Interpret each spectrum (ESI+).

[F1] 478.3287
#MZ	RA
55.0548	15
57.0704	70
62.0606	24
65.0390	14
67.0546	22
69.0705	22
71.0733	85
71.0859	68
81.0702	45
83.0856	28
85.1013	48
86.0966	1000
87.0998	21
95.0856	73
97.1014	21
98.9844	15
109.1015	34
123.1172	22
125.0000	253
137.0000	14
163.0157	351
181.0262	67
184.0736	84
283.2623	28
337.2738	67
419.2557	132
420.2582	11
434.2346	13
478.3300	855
Probably LPC 16:0, C24H50NO7P, as [M+H-H2O]+. RT 6.2 min.
Peaks: 478.3300 = precursor; 419.2557 = C21H40O6P+ (loss of C3H9N); 337.2738 = C21H37O3+; 184.0736 = C5H15NO4P+; 181.0262 = C5H10O5P+; 163.0157 = C5H8O4P+; 125.0000 = C2H6O4P+; 95.0856 = C7H11+; 86.0966 = C5H12N+; 85.1013 = C6H13+; 81.0702 = C6H9+; 71.0859 = C5H11+; 57.0704 = C4H9+

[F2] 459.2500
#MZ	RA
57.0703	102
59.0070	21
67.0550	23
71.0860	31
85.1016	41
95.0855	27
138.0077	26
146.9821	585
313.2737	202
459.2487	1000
Best ion formula, uncertain: C21H41NaO7P+. Class: Glycerophospholipids. RT 6.3 min.
Chance of each structure for C21H41O7P [M+Na]+: 0.12 CCCCCCCCCCCCCCCC(=O)OCC(O)COP1(=O)OCCO1 (in silico); 0.88 not listed
Peaks: 459.2487 = precursor; 313.2737 = C19H37O3+; 146.9821 = C2H5NaO4P+; 95.0855 = C7H11+; 85.1016 = C6H13+; 71.0860 = C5H11+; 57.0703 = C4H9+

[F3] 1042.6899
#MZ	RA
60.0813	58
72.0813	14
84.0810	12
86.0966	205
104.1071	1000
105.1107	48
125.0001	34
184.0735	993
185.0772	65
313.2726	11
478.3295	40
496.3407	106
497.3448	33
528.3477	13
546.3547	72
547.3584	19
Low-mass fragments fit 104.1071 C5H14NO+, 86.0966 C5H12N+, 60.0813 C3H10N+. Often a marker: 104.1071 (choline); isomers are possible. RT 6.3 min.

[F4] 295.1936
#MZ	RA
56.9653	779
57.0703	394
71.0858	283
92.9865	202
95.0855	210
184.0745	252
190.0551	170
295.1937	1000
Low-mass fragments fit 95.0855 C7H11+, 71.0858 C5H11+, 57.0703 C4H9+. RT 6.2 min.

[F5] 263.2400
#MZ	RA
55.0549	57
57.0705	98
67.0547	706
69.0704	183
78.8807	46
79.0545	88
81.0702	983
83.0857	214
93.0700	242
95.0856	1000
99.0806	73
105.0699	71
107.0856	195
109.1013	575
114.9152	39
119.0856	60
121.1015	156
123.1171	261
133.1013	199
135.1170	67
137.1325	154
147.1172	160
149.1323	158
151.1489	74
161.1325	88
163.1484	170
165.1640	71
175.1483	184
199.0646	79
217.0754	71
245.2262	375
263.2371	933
Best ion formula, uncertain: C18H31O+. RT 6.3 min.
Peaks: 263.2371 = precursor; 245.2262 = C18H29+ (loss of H2O); 175.1483 = C13H19+ (loss of C5H12O); 165.1640 = C12H21+ (loss of C6H10O); 163.1484 = C12H19+; 161.1325 = C12H17+; 151.1489 = C11H19+; 149.1323 = C11H17+; 147.1172 = C11H15+; 137.1325 = C10H17+; 135.1170 = C10H15+; 133.1013 = C10H13+; 123.1171 = C9H15+; 121.1015 = C9H13+; 119.0856 = C9H11+; 109.1013 = C8H13+; 107.0856 = C8H11+; 105.0699 = C8H9+; 99.0806 = C6H11O+; 95.0856 = C7H11+; 93.0700 = C7H9+; 83.0857 = C6H11+; 81.0702 = C6H9+; 79.0545 = C6H7+; 69.0704 = C5H9+; 67.0547 = C5H7+; 57.0705 = C4H9+; 55.0549 = C4H7+

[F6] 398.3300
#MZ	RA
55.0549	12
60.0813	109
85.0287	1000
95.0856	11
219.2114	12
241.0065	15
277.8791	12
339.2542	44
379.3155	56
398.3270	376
Low-mass fragments fit 85.0287 C4H5O2+, 60.0813 C3H10N+. Often a marker: 85.0287 (the acylcarnitine marker); isomers are possible. RT 6.1 min.

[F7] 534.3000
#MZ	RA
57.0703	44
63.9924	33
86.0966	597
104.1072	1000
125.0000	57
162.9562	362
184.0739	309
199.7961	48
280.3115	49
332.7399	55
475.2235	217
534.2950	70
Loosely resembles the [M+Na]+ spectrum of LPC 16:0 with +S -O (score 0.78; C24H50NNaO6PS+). Low-mass fragments fit 104.1072 C5H14NO+, 86.0966 C5H12N+. Often a marker: 104.1072 (choline); isomers are possible. RT 6.1 min.

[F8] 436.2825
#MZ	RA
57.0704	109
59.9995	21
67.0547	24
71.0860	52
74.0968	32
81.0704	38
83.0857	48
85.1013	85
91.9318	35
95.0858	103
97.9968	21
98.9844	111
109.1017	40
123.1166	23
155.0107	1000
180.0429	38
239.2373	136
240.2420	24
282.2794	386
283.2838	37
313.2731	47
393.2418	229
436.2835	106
Probably LPE 16:0, C21H44NO7P, as [M+H-H2O]+. RT 6.2 min.
Peaks: 436.2835 = precursor; 393.2418 = C19H38O6P+ (loss of C2H5N); 313.2731 = C19H37O3+; 282.2794 = C18H36NO+; 239.2373 = C16H31O+; 155.0107 = C3H8O5P+; 109.1017 = C8H13+; 98.9844 = H4O4P+; 95.0858 = C7H11+; 85.1013 = C6H13+; 83.0857 = C6H11+; 71.0860 = C5H11+; 57.0704 = C4H9+

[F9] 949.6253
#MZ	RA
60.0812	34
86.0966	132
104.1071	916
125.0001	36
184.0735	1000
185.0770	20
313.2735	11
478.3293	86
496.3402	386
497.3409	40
Low-mass fragments fit 104.1071 C5H14NO+, 86.0966 C5H12N+. Often a marker: 104.1071 (choline); isomers are possible. RT 6.2 min.

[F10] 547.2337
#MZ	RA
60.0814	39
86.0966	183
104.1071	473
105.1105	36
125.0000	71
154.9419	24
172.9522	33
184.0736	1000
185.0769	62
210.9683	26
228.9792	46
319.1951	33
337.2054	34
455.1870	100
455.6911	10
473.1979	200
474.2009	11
Low-mass fragments fit 104.1071 C5H14NO+, 86.0966 C5H12N+. Often a marker: 104.1071 (choline); isomers are possible. RT 6.3 min.

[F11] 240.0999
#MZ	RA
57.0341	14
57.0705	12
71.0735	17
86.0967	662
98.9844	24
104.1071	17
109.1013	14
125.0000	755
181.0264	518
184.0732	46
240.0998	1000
Tentatively C[N+](C)(C)CCOP(=O)(O)OCCC=O or a related isomer (C8H19NO5P, [M]+). Class: Organic phosphoric acids and derivatives. RT 6.1 min.
Chance of each structure: 0.30 Glycero-3-phosphocholine, C[N+](C)(C)CCOP(=O)([O-])OCC(O)CO as [M+H-H2O]+; 0.21 C[N+](C)(C)CCOP(=O)(O)OCCC=O as [M]+; 0.06 C[N+](C)(C)CCOP(=O)([O-])OCC1CO1 as [M+H]+; 0.06 2-oxopropyl 2-(trimethylazaniumyl)ethyl phosphate, CC(=O)COP(=O)([O-])OCC[N+](C)(C)C as [M]+; 0.37 not listed
Peaks: 240.0998 = precursor; 184.0732 = C5H15NO4P+ (loss of C3H4O); 181.0264 = C5H10O5P+ (loss of C3H9N); 125.0000 = C2H6O4P+; 86.0967 = C5H12N+

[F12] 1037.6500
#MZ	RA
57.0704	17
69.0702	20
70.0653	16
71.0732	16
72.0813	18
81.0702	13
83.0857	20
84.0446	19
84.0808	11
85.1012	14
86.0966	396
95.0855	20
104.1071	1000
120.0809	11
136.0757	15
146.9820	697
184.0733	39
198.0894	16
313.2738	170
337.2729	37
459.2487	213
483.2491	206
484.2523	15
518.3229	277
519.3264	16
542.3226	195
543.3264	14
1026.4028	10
Tentatively the lipid LPC 17:1 or its isomer PC O-17:1 (C25H50NO7P, [2M+Na]+). This ion alone may not settle the call. RT 6.1 min.
Peaks: 146.9820 = C2H5NaO4P+; 104.1071 = C5H14NO+; 86.0966 = C5H12N+

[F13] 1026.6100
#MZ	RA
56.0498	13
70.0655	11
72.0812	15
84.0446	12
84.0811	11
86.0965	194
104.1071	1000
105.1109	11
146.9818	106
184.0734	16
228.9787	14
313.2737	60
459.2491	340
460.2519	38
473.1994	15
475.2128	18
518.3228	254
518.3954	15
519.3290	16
Low-mass fragments fit 104.1071 C5H14NO+, 86.0965 C5H12N+. Often a marker: 104.1071 (choline); isomers are possible. RT 6.3 min.

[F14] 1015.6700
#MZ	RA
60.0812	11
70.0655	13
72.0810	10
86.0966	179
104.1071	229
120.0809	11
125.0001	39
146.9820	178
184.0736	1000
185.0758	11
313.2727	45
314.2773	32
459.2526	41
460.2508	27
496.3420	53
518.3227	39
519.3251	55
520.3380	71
Tentatively the lipid LPC 17:1 or its isomer PC O-17:1 (C25H50NO7P, [2M+H]+). This ion alone may not settle the call. RT 6.1 min.
Peaks: 184.0736 = C5H15NO4P+; 104.1071 = C5H14NO+; 86.0966 = C5H12N+

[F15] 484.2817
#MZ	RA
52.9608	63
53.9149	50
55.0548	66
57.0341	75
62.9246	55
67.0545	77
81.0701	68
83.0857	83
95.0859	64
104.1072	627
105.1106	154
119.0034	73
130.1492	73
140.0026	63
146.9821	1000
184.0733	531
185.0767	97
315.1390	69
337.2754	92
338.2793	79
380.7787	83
Tentatively the lipid LPE O-18:3 (C23H44NO6P, [M+Na]+). This scan alone may not settle the call. RT 6.0 min.
Peaks: 337.2754 = C21H37O3+; 146.9821 = C2H5NaO4P+; 104.1072 = C5H14NO+; 95.0859 = C7H11+; 83.0857 = C6H11+; 81.0701 = C6H9+; 67.0545 = C5H7+; 57.0341 = C3H5O+; 55.0548 = C4H7+

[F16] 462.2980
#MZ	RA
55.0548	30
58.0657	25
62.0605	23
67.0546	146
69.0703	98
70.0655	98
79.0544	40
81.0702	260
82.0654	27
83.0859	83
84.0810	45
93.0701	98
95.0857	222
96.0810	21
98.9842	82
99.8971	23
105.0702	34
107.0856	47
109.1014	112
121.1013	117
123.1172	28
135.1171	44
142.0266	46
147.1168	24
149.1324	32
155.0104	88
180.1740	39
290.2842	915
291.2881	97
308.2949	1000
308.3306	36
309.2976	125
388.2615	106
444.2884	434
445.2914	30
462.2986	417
Probably LPE O-18:3, C23H44NO6P, as [M+H]+. RT 6.1 min.
Peaks: 462.2986 = precursor; 444.2884 = C23H43NO5P+ (loss of H2O); 388.2615 = C20H39NO4P+ (loss of C3H6O2); 308.2949 = C20H38NO+; 290.2842 = C20H36N+; 155.0104 = C3H8O5P+; 142.0266 = C2H9NO4P+; 135.1171 = C10H15+; 121.1013 = C9H13+; 109.1014 = C8H13+; 107.0856 = C8H11+; 98.9842 = H4O4P+; 95.0857 = C7H11+; 93.0701 = C7H9+; 84.0810 = C5H10N+; 83.0859 = C6H11+; 81.0702 = C6H9+; 79.0544 = C6H7+; 70.0655 = C4H8N+; 69.0703 = C5H9+; 67.0546 = C5H7+

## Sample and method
Organism or sample type: Mus musculus
Mass spectrometer: Q Exactive
This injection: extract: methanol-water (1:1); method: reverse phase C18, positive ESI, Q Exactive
Study: ABX 3D Mouse Plates 1-16
Tags: 3DMouse
